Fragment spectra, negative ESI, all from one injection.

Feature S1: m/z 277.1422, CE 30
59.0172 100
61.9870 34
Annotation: The ion is C16H21O4-. A better scan would help confirm this. Much of the strong signal is not assigned to this ion. The spectrum may be mixed. tR 1.6 min.

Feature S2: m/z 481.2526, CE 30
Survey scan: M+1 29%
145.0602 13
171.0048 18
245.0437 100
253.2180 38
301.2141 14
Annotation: Ion C22H42O9P-, likely [M-H]- of C22H43O9P; structure open. A better scan would help confirm this. Confidence 0.81. tR 1.6 min.
Fragment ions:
m/z 253.2180 C16H29O2-

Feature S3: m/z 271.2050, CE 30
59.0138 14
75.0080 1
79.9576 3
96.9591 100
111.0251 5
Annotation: Best ion formula, uncertain: C19H27O-. This ion alone may not settle the call. Much of the strong signal is not assigned to this ion. The spectrum may be mixed. tR 1.6 min.

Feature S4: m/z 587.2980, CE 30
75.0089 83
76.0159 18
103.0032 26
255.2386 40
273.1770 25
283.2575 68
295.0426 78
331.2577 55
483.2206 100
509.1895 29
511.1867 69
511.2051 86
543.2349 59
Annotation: Fragments with one fitting formula: 103.0032 C3H3O4-, 75.0089 C2H3O3-. The spectrum may be mixed. tR 1.6 min.

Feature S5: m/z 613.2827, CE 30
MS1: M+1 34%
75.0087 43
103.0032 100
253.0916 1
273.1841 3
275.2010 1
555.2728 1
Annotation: Fragments with one fitting formula: 103.0032 C3H3O4-, 75.0087 C2H3O3-. Formula candidates: C30H45O13- (94% of fragment height); C37H41O8- (100% of fragment height). tR 1.6 min.

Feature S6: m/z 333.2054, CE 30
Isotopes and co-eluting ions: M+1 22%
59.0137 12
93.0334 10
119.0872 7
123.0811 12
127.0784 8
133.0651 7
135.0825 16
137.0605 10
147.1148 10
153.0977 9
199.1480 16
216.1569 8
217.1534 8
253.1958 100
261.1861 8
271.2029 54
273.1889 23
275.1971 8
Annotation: Ion C20H29O4-, likely [M-H]- of C20H30O4; structure open. Confidence 0.90. tR 1.7 min.
Fragment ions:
m/z 59.0137 C2H3O2-
m/z 93.0334 C6H5O-
m/z 119.0872 C9H11-
m/z 123.0811 C8H11O-
m/z 133.0651 C9H9O-
m/z 135.0825 C9H11O-
m/z 137.0605 C8H9O2-
m/z 199.1480 C15H19-
m/z 253.1958 C19H25- loss of CH4O4
m/z 261.1861 C17H25O2- loss of C3H4O2

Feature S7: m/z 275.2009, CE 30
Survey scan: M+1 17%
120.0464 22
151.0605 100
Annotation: Best ion formula, uncertain: C18H27O2-. A better scan would help confirm this. Much of the strong signal is not assigned to this ion. tR 1.5 min.

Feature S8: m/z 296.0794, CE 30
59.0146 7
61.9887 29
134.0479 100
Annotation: The ion is C11H14N5O3S-. A better scan would help confirm this. Confidence 0.95. The spectrum may be mixed. tR 1.6 min.
Fragment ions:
m/z 59.0146 C2H3O2-
m/z 134.0479 C5H4N5-

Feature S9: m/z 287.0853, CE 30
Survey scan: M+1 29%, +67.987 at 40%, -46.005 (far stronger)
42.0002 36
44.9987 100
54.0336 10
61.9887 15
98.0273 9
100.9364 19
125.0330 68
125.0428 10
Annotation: Best ion formula, uncertain: C11H15N2O7-. This ion alone may not settle the call. Confidence 0.59. tR 1.6 min.
Fragment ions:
m/z 44.9987 CHO2-

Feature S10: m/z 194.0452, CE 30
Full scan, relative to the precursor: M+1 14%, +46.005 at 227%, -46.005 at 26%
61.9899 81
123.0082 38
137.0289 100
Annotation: Best ion formula, uncertain: C9H8NO4-. A better scan would help confirm this. Much of the strong signal is not assigned to this ion. tR 1.6 min.

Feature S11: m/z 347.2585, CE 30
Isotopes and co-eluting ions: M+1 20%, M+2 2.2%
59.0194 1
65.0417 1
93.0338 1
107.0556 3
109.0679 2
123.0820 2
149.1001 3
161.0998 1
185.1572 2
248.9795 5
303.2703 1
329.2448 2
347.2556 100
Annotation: Neutral losses: CO2 to 303.2703. Fragments with one fitting formula: 123.0820 C8H11O-. tR 1.6 min.

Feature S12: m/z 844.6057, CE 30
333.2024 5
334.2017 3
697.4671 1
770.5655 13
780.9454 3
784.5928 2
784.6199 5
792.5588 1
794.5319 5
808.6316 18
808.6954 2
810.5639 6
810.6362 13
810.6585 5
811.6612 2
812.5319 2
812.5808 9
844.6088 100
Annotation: Neutral losses: CH4O to 812.5808, HCl to 808.6316. tR 1.7 min.

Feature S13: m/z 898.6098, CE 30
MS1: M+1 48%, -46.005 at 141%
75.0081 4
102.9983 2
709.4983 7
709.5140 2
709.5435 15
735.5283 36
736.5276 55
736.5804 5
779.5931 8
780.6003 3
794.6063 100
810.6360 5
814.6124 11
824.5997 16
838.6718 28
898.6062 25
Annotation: Best ion formula, uncertain: C49H89NO11P-. This ion alone may not settle the call. Confidence 0.66. tR 1.6 min.
Fragment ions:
m/z 709.4983 C37H74O10P-
m/z 736.5276 C42H75NO7P-
m/z 779.5931 C46H84O7P-
m/z 794.6063 C46H85NO7P-
m/z 810.6360 C47H89NO7P- loss of C2O4

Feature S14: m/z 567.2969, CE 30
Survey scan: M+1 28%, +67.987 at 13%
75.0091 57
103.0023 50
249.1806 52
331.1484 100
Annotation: Best ion formula, uncertain: C26H48O11P-. This ion alone may not settle the call. tR 1.6 min.

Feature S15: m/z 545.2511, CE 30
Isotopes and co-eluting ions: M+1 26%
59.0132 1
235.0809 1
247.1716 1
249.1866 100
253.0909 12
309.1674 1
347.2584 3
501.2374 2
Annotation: Probably MGMG 18:5, C27H42O9, as [M+Cl]-. This ion alone may not settle the call. Confidence 0.71. tR 1.6 min.
Fragment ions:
m/z 249.1866 C16H25O2-
m/z 253.0909 C9H17O8-

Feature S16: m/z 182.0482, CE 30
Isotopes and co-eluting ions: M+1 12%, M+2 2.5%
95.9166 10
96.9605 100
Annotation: Ion C5H12NO4S-, likely [M-H]- of C5H13NO4S; structure open. A better scan would help confirm this. Confidence 0.87. tR 1.7 min.
Fragment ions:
m/z 96.9605 HO4S- loss of C5H11N

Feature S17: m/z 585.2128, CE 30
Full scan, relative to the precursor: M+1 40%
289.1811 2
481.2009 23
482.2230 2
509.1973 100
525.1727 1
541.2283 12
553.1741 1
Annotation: Formula candidates: C22H37N2O16- (100% of fragment height). tR 1.7 min.

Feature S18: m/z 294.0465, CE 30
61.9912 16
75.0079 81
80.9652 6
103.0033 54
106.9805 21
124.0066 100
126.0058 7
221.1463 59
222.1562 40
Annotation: Fragments with one fitting formula: 103.0033 C3H3O4-, 75.0079 C2H3O3-. The spectrum may be mixed. tR 1.6 min.

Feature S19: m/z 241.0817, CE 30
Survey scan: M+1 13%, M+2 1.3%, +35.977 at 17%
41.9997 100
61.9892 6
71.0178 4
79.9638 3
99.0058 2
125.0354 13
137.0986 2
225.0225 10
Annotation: The ion is C10H13N2O5-. A better scan would help confirm this. tR 1.6 min.

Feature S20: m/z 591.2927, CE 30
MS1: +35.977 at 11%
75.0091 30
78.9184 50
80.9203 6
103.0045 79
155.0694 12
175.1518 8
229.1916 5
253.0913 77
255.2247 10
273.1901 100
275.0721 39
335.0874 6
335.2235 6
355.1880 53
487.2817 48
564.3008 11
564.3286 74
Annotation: Fragments with one fitting formula: 103.0045 C3H3O4-, 75.0091 C2H3O3-. tR 1.6 min.

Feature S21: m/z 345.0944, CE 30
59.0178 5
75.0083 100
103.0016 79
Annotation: Best ion formula, uncertain: C16H18NaO7-. This ion alone may not settle the call. Confidence 0.71. tR 1.6 min.
Fragment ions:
m/z 75.0083 C2H3O3-
m/z 103.0016 CH4NaO4-

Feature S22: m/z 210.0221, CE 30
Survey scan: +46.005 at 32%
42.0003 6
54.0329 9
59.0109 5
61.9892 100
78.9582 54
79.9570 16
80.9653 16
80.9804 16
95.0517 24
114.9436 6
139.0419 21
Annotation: Best ion formula, uncertain: C9H8NO3S-. This ion alone may not settle the call. Confidence 0.86. tR 1.6 min.
Fragment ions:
m/z 80.9804 C4HS-

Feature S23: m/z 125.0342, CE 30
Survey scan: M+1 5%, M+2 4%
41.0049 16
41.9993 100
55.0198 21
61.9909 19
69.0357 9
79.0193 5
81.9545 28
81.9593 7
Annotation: Fragments with one fitting formula: 79.0193 C5H3O-, 55.0198 C3H3O-. tR 1.7 min.

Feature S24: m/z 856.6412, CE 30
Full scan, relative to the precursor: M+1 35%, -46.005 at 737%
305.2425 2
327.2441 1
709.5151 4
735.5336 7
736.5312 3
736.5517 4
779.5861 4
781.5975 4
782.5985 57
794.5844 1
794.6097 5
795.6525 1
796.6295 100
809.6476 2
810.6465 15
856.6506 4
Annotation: Best ion formula, uncertain: C48H91NO9P-. tR 1.7 min.

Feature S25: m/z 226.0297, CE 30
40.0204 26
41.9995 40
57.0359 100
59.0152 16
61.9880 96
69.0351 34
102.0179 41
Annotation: Fragments with one fitting formula: 69.0351 C4H5O-, 40.0204 C2H2N-. tR 1.7 min.

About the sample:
Organism listed for the study: Galaxea fascicularis, Clavularia inflata
Mass spectrometer: ABI Sciex 6600 TripleTOF
Study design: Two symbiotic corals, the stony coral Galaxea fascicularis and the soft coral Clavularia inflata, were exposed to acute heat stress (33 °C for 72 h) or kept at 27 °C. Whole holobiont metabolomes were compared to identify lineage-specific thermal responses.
Method: HILIC, negative mode
Treatment: control (27 °C)
Material: whole coral holobiont
Time: 72 h
Run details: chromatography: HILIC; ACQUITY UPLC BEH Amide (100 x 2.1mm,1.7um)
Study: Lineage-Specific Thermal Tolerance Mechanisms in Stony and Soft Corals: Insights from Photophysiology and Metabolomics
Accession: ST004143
